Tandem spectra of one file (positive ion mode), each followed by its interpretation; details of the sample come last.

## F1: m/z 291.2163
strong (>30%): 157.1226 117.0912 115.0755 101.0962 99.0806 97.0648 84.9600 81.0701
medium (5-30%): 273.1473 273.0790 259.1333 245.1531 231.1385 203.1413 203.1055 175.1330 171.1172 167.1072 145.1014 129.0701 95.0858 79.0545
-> Likely formula C15H30O5 ([M+H]+, ion C15H31O5+). (p = 0.80). tR 7.3 min.
Fragment ions: 79.0545 C6H7+; 81.0701 C6H9+; 95.0858 C7H11+ loss of C8H20O5; 97.0648 C6H9O+ loss of C9H22O4; 99.0806 C6H11O+ loss of C9H20O4; 101.0962 C6H13O+ loss of C9H18O4; 115.0755 C6H11O2+ loss of C9H20O3; 117.0912 C6H13O2+ loss of C9H18O3; 129.0701 C10H9+ loss of C5H22O5; 145.1014 C11H13+ loss of C4H18O5; 157.1226 C9H17O2+ loss of C6H14O3; 175.1330 C9H19O3+ loss of C6H12O2

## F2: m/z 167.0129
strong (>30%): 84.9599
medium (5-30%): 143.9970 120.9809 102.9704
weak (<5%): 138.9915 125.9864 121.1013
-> Likely inorganic or metal-containing ion. (p = 0.80). tR 7.7 min.

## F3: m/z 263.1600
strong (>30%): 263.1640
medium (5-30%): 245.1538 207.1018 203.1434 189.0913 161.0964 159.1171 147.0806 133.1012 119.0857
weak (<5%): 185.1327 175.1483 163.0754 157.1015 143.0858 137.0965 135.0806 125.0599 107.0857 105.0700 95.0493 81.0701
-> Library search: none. No confident formula. Small ions: 125.0599 C7H9O2+, 107.0857 C8H11+, 95.0493 C6H7O+, 81.0701 C6H9+. tR 7.5 min.

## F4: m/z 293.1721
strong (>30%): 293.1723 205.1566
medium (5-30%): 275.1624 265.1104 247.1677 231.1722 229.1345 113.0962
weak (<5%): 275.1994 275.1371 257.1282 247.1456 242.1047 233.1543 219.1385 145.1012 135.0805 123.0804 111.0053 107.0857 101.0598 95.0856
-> Likely formula C15H26O4 ([M+Na]+, ion C15H26NaO4+). A better scan would help confirm this. (p = 0.75). tR 7.8 min.
Fragment ions: 95.0856 C7H11+ loss of C8H15NaO4; 101.0598 C5H9O2+ loss of C10H17NaO2; 107.0857 C8H11+ loss of C7H15NaO4; 111.0053 C3H4NaO3+ loss of C12H22O; 113.0962 C7H13O+ loss of C8H13NaO3; 123.0804 C8H11O+ loss of C7H15NaO3; 135.0805 C9H11O+ loss of C6H15NaO3; 205.1566 C12H22NaO+ loss of C3H4O3; 219.1385 C14H19O2+ loss of CH7NaO2; 231.1722 C14H24NaO+ loss of CH2O3; 233.1543 C15H21O2+ loss of H5NaO2; 247.1677 C14H24NaO2+ loss of CH2O2; 275.1624 C15H24NaO3+ loss of H2O; 293.1723 C15H26NaO4+ precursor

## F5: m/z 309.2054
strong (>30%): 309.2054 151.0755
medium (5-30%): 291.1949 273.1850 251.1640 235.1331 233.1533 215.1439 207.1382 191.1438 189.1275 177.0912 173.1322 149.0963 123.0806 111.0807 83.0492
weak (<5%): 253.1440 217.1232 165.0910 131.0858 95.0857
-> Best ion formula, uncertain: C18H29O4+. A better scan would help confirm this. (p = 0.81). tR 7.5 min.
Fragment ions: 83.0492 C5H7O+; 95.0857 C7H11+; 111.0807 C7H11O+ loss of C11H18O3; 123.0806 C8H11O+ loss of C10H18O3; 131.0858 C10H11+ loss of C8H18O4; 149.0963 C10H13O+ loss of C8H16O3; 151.0755 C9H11O2+ loss of C9H18O2; 165.0910 C10H13O2+ loss of C8H16O2; 173.1322 C13H17+ loss of C5H12O4; 177.0912 C11H13O2+ loss of C7H16O2; 189.1275 C13H17O+ loss of C5H12O3; 191.1438 C13H19O+ loss of C5H10O3; 207.1382 C13H19O2+ loss of C5H10O2; 215.1439 C15H19O+ loss of C3H10O3; 233.1533 C15H21O2+ loss of C3H8O2; 235.1331 C14H19O3+ loss of C4H10O; 251.1640 C15H23O3+ loss of C3H6O; 253.1440 C14H21O4+ loss of C4H8; 273.1850 C18H25O2+ loss of 2 H2O; 291.1949 C18H27O3+ loss of H2O; 309.2054 C18H29O4+ precursor

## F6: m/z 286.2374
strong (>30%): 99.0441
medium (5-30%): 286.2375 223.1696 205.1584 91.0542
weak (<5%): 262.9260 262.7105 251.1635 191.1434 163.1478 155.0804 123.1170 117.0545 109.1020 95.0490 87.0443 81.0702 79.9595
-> Best ion formula, uncertain: C16H32NO3+. A better scan would help confirm this. (p = 0.68). tR 7.6 min.
Fragment ions: 91.0542 C7H7+ loss of C9H25NO3; 99.0441 C5H7O2+ loss of C11H25NO; 191.1434 C13H19O+ loss of C3H13NO2; 205.1584 C14H21O+ loss of C2H11NO2; 223.1696 C14H23O2+ loss of C2H9NO; 286.2375 C16H32NO3+ precursor

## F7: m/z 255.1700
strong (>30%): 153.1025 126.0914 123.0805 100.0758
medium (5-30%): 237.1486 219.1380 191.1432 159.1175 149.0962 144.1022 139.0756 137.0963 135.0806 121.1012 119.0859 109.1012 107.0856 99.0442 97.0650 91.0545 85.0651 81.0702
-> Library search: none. Formula candidates: C13H23N2O3+ (91% of fragment height). Small ions: 153.1025 C8H13N2O+, 149.0962 C10H13O+, 144.1022 C7H14NO2+, 139.0756 C8H11O2+, 137.0963 C9H13O+, 135.0806 C9H11O+, 126.0914 C7H12NO+, 123.0805 C8H11O+, 121.1012 C9H13+, 119.0859 C9H11+, 109.1012 C8H13+, 107.0856 C8H11+, 100.0758 C5H10NO+, 99.0442 C5H7O2+, 97.0650 C6H9O+, 91.0545 C7H7+, 85.0651 C5H9O+, 81.0702 C6H9+. tR 7.3 min.

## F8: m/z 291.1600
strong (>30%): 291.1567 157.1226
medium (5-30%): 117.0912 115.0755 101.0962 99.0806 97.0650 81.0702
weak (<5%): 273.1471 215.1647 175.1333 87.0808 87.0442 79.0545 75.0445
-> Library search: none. Formula candidates: C17H23O4+ (98% of fragment height). If right, neutral C17H22O4, [M+H]+. If C17H23O4+: assigned ions: 175.1333 C9H19O3+, 157.1226 C9H17O2+, 117.0912 C6H13O2+, 115.0755 C6H11O2+, 101.0962 C6H13O+, 99.0806 C6H11O+, 97.0650 C6H9O+, 87.0442 C4H7O2+, 81.0702 C6H9+, 79.0545 C6H7+. tR 7.4 min.

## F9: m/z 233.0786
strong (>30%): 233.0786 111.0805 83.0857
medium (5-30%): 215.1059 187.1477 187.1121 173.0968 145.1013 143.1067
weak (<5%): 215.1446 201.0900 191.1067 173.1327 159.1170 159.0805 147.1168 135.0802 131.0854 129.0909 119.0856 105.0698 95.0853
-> Likely formula C11H14O4 ([M+Na]+, ion C11H14NaO4+). A better scan would help confirm this. (p = 0.70). tR 7.6 min.
Fragment ions: 83.0857 C6H11+ loss of C5H3NaO4; 105.0698 C8H9+ loss of C3H5NaO4; 111.0805 C7H11O+ loss of C4H3NaO3; 119.0856 C9H11+ loss of C2H3NaO4; 129.0909 C7H13O2+ loss of C4HNaO2; 131.0854 C10H11+ loss of CH3NaO4; 135.0802 C9H11O+ loss of C2H3NaO3; 159.0805 C11H11O+ loss of H3NaO3; 233.0786 C11H14NaO4+ precursor

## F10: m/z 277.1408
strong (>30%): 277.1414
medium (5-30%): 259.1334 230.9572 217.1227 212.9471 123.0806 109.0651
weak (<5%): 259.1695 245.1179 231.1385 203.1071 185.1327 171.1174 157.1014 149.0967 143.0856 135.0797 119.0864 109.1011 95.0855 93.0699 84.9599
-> Composition C14H22NaO4+; not identified further. Another ion of the same compound would help confirm this. (p = 0.92). tR 7.5 min.
Fragment ions: 93.0699 C7H9+ loss of C7H13NaO4; 95.0855 C7H11+ loss of C7H11NaO4; 109.0651 C7H9O+ loss of C7H13NaO3; 109.1011 C8H13+ loss of C6H9NaO4; 119.0864 C9H11+ loss of C5H11NaO4; 123.0806 C8H11O+ loss of C6H11NaO3; 135.0797 C9H11O+ loss of C5H11NaO3; 143.0856 C11H11+ loss of C3H11NaO4; 149.0967 C10H13O+ loss of C4H9NaO3; 157.1014 C12H13+ loss of C2H9NaO4; 171.1174 C13H15+ loss of CH7NaO4; 185.1327 C14H17+ loss of H5NaO4; 203.1071 C13H15O2+ loss of CH7NaO2; 217.1227 C14H17O2+ loss of H5NaO2; 277.1414 C14H22NaO4+ precursor

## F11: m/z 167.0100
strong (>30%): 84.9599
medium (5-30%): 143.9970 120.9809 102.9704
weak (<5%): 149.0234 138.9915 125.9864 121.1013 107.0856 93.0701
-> Likely calcium adduct ion: CaC3H8N2O2Na+. (p = 0.86). tR 7.8 min.

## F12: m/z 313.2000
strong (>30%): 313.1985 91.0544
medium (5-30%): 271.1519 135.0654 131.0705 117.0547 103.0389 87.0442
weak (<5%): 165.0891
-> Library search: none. No confident formula. Small ions: 135.0654 C5H11O4+, 131.0705 C6H11O3+, 117.0547 C5H9O3+, 103.0389 C4H7O3+, 91.0544 C7H7+, 87.0442 C4H7O2+. tR 7.7 min.

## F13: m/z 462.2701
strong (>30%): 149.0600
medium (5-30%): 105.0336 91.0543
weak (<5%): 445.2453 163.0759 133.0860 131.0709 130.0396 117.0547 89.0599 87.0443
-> Likely formula C22H36O9 ([M+NH4]+, ion C22H40NO9+). A better scan would help confirm this. (p = 0.89). tR 7.2 min.
Fragment ions: 87.0443 C4H7O2+; 89.0599 C4H9O2+; 91.0543 C7H7+; 105.0336 C7H5O+; 149.0600 C9H9O2+
Candidates for C22H36O9 [M+NH4]+, with the chance of each: 15% O=C(CCOCCOCCOCCOCCOCCOCCO)OCc1ccccc1; 15% O=C(O)CCOCCOCCOCCOCCOCCOCCOCc1ccccc1; 12% COC(=O)COCCOCCOCCOCCOCCOCCOCc1ccccc1; 58% other

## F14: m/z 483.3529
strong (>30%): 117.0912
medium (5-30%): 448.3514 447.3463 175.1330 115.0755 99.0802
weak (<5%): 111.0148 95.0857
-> [M+H]+ of C24H50O9; best candidate, uncertain: PPG (8), CC(O)COC(C)COC(C)COC(C)COC(C)COC(C)COC(C)COC(C)CO. Likely class: Organooxygen compounds. (p = 0.61). tR 7.8 min.
Fragment ions: 99.0802 C6H11O+; 115.0755 C6H11O2+; 117.0912 C6H13O2+; 175.1330 C9H19O3+
Candidates for C24H50O9 [M+H]+, with the chance of each: 61% PPG (8), CC(O)COC(C)COC(C)COC(C)COC(C)COC(C)COC(C)COC(C)CO; 6% CC(O)COC(C)COC(C)COC(C)COCC(C)OCC(C)OCC(C)OCC(C)O; 6% OCCCOCCCOCCCOCCCOCCCOCCCOCCCOCCCO; 27% other

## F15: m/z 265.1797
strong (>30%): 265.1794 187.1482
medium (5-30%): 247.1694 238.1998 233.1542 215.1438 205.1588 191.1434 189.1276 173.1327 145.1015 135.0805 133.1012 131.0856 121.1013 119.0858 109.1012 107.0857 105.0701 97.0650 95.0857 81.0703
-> Likely formula C16H24O3 ([M+H]+, ion C16H25O3+). (p = 0.85). tR 7.9 min.
Fragment ions: 81.0703 C6H9+ loss of C10H16O3; 95.0857 C7H11+ loss of C9H14O3; 97.0650 C6H9O+ loss of C10H16O2; 105.0701 C8H9+ loss of C8H16O3; 107.0857 C8H11+ loss of C8H14O3; 109.1012 C8H13+ loss of C8H12O3; 119.0858 C9H11+ loss of C7H14O3; 121.1013 C9H13+ loss of C7H12O3; 131.0856 C10H11+ loss of C6H14O3; 133.1012 C10H13+ loss of C6H12O3; 135.0805 C9H11O+ loss of C7H14O2; 145.1015 C11H13+ loss of C5H12O3; 173.1327 C13H17+ loss of C3H8O3; 187.1482 C14H19+ loss of C2H6O3; 189.1276 C13H17O+ loss of C3H8O2; 191.1434 C13H19O+ loss of C3H6O2; 205.1588 C14H21O+ loss of C2H4O2; 215.1438 C15H19O+ loss of CH6O2; 233.1542 C15H21O2+ loss of CH4O; 247.1694 C16H23O2+ loss of H2O; 265.1794 C16H25O3+ precursor

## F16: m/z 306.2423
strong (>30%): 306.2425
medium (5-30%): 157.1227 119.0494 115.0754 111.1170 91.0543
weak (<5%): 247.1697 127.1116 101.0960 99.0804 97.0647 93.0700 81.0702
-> Best ion formula, uncertain: C19H32NO2+. (p = 0.61). tR 7.8 min.
Fragment ions: 91.0543 C7H7+; 97.0647 C6H9O+; 99.0804 C6H11O+; 111.1170 C8H15+ loss of C11H17NO2; 115.0754 C6H11O2+ loss of C13H21N; 119.0494 C8H7O+ loss of C11H25NO; 127.1116 C8H15O+ loss of C11H17NO; 157.1227 C9H17O2+ loss of C10H15N; 247.1697 C16H23O2+ loss of C3H9N; 306.2425 C19H32NO2+ precursor

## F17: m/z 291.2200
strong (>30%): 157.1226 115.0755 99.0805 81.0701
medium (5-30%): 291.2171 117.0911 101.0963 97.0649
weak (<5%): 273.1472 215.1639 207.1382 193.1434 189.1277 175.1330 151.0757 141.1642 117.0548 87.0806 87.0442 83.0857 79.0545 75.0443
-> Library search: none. No confident formula. Small ions: 101.0963 C6H13O+, 99.0805 C6H11O+, 81.0701 C6H9+. tR 7.4 min.

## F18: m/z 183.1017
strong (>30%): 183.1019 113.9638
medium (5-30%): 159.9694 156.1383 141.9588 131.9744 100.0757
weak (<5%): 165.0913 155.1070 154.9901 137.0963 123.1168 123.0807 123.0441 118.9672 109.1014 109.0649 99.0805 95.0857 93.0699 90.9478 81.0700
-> Composition C10H15O3+; not identified further. A better scan would help confirm this. tR 7.4 min.

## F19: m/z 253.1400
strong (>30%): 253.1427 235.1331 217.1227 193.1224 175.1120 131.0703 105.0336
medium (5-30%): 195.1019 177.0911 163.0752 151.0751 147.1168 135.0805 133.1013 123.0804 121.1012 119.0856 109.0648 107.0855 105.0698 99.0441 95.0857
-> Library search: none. No confident formula. Small ions: 131.0703 C6H11O3+, 99.0441 C5H7O2+, 95.0857 C7H11+. tR 7.6 min.

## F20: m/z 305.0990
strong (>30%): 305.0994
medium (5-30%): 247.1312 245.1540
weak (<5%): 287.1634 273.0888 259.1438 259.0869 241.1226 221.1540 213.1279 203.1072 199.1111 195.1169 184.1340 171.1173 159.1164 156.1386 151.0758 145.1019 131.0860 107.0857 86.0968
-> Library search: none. No confident formula. Small ions: 151.0758 C9H11O2+, 145.1019 C11H13+, 131.0860 C10H11+, 107.0857 C8H11+, 86.0968 C5H12N+. tR 7.7 min.

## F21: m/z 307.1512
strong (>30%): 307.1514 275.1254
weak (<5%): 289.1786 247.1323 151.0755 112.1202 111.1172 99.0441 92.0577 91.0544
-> Likely formula C15H24O5 ([M+Na]+, ion C15H24NaO5+). A better scan would help confirm this. (p = 0.74). tR 7.8 min.
Fragment ions: 275.1254 C14H20NaO4+ loss of CH4O; 307.1514 C15H24NaO5+ precursor
Candidates for C15H24O5 [M+Na]+, with the chance of each: 30% Dihydroartemisinin, CC1CCC2C(C)C(O)OC3OC4(C)CCC1C32OO4; 14% CC1CCC2C(C)C(O)OC3OCC4(C)CC1C32OO4; 11% CC(C=O)C1CCC(C)C2CCC3(C)OOC12C(O)O3; 4% CC1C(O)OC2OC3(C)CCC4(C)CCCC1C24OO3; 3% CC1CCC2C(C)C(O)OC3OC4(C)OC32C1CC4O; 38% other

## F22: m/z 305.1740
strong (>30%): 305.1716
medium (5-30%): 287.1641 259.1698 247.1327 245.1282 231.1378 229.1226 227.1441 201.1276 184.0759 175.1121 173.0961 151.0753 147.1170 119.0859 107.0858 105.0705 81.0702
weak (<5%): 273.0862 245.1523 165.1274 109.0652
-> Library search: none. No confident formula. Losses from the precursor: H2O to 287.1641, CH2O2 to 259.1698, C2H4O2 to 245.1523. Small ions: 165.1274 C11H17O+, 147.1170 C11H15+, 119.0859 C9H11+, 109.0652 C7H9O+, 107.0858 C8H11+, 105.0705 C8H9+, 81.0702 C6H9+. tR 7.4 min.

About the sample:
Species: Pseudo-nitzschia subpacifica
Acquired on: Q-Exactive
Study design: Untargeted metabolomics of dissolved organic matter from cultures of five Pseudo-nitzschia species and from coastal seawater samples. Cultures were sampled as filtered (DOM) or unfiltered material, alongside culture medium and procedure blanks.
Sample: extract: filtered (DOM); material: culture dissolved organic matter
Study: Pseudonitzschia Metabolomes
Accession: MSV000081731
